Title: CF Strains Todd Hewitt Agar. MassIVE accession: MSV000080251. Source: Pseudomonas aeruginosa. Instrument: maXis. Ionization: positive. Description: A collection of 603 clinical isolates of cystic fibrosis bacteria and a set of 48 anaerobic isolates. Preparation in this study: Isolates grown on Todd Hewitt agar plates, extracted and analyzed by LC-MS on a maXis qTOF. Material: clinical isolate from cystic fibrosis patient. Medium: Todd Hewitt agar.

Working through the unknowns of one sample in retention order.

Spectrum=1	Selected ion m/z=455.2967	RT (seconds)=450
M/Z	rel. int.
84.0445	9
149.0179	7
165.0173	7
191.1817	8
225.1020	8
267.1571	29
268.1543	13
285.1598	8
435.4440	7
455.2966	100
Best ion formula, uncertain: C23H44NaO7+. This scan alone may not settle the call.

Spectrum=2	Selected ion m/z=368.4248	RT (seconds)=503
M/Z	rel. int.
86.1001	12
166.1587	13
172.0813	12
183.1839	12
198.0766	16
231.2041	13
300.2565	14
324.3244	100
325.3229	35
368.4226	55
Best ion formula, uncertain: C25H54N+. This scan alone may not settle the call. Much of the strong signal is not assigned to this ion.

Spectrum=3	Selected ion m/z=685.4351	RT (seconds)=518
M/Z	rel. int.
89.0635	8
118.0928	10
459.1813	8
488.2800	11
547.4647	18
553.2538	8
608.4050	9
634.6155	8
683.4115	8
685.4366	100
The ion is C42H63NaO4P+. Another ion of the same compound would help confirm this.

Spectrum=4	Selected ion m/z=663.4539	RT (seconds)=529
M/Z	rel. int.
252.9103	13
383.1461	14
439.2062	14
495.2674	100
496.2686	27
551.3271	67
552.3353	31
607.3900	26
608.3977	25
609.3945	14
[M+H]+ of C42H63O4P; a weak lead is Tris(2,4-di-tert-butylphenyl)phosphate, CC(C)(C)c1ccc(OP(=O)(Oc2ccc(C(C)(C)C)cc2C(C)(C)C)Oc2ccc(C(C)(C)C)cc2C(C)(C)C)c(C(C)(C)C)c1 or something close to it. Likely class: Organic phosphoric acids and derivatives.
Peak formulas, by exact mass: 495.2674 = C30H40O4P+ loss of C12H24; 551.3271 = C34H48O4P+ loss of C8H16; 607.3900 = C38H56O4P+ loss of C4H8
Possible structures for C42H63O4P [M+H]+ (probability): Tris(2,4-di-tert-butylphenyl)phosphate, CC(C)(C)c1ccc(OP(=O)(Oc2ccc(C(C)(C)C)cc2C(C)(C)C)Oc2ccc(C(C)(C)C)cc2C(C)(C)C)c(C(C)(C)C)c1, p=0.31; tris(2,3-ditert-butylphenyl) phosphate, CC(C)(C)c1cccc(OP(=O)(Oc2cccc(C(C)(C)C)c2C(C)(C)C)Oc2cccc(C(C)(C)C)c2C(C)(C)C)c1C(C)(C)C, p=0.04; tris(2,5-ditert-butylphenyl) phosphate, CC(C)(C)c1ccc(C(C)(C)C)c(OP(=O)(Oc2cc(C(C)(C)C)ccc2C(C)(C)C)Oc2cc(C(C)(C)C)ccc2C(C)(C)C)c1, p=0.04; tris(2,6-ditert-butylphenyl) phosphate, CC(C)(C)c1cccc(C(C)(C)C)c1OP(=O)(Oc1c(C(C)(C)C)cccc1C(C)(C)C)Oc1c(C(C)(C)C)cccc1C(C)(C)C, p=0.04; CC(C)(C)c1cc(OP(=O)(Oc2ccc(C(C)(C)C)cc2C(C)(C)C)Oc2ccc(C(C)(C)C)cc2C(C)(C)C)cc(C(C)(C)C)c1, p=0.03; not listed, p=0.54

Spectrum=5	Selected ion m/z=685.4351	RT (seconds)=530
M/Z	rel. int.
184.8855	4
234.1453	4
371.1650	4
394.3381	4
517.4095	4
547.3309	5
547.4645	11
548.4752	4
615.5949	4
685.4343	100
The ion is C42H63NaO4P+. Another ion of the same compound would help confirm this.

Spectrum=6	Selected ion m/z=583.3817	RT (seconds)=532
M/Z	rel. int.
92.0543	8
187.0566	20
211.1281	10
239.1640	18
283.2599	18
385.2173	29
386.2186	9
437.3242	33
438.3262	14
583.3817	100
Losses from the precursor: C6H10O4 to 437.3242. No confident formula. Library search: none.

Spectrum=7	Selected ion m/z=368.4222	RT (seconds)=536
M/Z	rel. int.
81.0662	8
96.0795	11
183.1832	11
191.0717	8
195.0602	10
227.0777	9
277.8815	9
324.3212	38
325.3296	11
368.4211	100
Best ion formula, uncertain: C25H54N+. This scan alone may not settle the call.

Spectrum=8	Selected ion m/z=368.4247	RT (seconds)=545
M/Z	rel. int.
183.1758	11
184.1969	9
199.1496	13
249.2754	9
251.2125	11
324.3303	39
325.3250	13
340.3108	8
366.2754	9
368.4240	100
Best ion formula, uncertain: C25H54N+. This scan alone may not settle the call.

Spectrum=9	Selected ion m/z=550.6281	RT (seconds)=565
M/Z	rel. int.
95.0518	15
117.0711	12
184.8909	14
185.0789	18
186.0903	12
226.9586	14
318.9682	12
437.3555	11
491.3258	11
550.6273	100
Best ion formula, uncertain: C38H80N+. Much of the strong signal is not assigned to this ion.

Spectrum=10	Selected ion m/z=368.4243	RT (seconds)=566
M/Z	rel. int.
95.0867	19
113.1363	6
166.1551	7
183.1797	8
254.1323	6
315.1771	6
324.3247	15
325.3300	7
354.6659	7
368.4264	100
Best ion formula, uncertain: C25H54N+.

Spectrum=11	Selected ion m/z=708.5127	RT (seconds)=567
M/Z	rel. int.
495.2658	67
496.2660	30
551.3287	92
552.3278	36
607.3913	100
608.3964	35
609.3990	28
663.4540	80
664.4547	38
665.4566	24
Losses from the precursor: C2H7N to 663.4540. No confident formula. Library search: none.

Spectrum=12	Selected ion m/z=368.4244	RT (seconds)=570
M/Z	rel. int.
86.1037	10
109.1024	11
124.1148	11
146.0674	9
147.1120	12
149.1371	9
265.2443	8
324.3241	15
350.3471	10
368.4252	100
Best ion formula, uncertain: C25H54N+. This scan alone may not settle the call.

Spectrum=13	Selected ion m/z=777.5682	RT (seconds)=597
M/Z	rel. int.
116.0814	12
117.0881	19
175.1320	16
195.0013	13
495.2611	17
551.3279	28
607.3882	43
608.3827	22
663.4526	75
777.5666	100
No confident formula. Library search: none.

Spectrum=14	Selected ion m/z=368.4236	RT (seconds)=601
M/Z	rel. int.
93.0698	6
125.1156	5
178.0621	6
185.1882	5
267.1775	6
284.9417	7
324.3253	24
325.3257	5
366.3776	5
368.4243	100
Best ion formula, uncertain: C25H54N+. This scan alone may not settle the call.

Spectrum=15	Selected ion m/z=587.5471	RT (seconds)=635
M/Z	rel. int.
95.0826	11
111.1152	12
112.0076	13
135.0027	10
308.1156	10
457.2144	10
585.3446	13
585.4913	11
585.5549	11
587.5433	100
Best ion formula, uncertain: C36H72N2NaO2+. Another ion of the same compound would help confirm this.

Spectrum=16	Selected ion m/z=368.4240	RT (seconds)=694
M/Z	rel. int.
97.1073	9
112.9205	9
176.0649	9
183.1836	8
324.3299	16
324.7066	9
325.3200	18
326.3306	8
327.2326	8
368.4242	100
Best ion formula, uncertain: C25H54N+. This scan alone may not settle the call.

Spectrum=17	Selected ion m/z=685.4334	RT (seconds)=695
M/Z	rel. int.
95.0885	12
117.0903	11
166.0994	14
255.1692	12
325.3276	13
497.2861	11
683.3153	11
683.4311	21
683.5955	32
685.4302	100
No confident formula. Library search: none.

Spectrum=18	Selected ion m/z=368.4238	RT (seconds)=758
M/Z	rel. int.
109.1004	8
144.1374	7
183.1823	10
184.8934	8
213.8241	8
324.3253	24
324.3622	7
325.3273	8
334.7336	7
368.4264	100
Best ion formula, uncertain: C25H54N+. This scan alone may not settle the call.

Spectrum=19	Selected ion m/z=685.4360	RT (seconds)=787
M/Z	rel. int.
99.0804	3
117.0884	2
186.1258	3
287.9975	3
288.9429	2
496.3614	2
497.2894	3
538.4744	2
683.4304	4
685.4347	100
The ion is C42H63NaO4P+. Another ion of the same compound would help confirm this.

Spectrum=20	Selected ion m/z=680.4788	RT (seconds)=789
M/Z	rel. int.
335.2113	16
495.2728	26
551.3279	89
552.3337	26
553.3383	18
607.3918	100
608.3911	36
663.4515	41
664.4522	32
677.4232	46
Best ion formula, uncertain: C42H67NO4P+.
Peak formulas, by exact mass: 551.3279 = C34H48O4P+ loss of C8H19N; 553.3383 = C34H50O4P+ loss of C8H17N; 607.3918 = C38H56O4P+ loss of C4H11N; 663.4515 = C42H64O4P+ loss of NH3; 664.4522 = C41H63NO4P+ loss of CH4

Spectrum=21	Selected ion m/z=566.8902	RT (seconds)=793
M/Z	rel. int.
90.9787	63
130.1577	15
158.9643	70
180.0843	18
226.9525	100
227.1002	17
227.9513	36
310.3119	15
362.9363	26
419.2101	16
Likely inorganic or metal-containing ion. This scan alone may not settle the call.
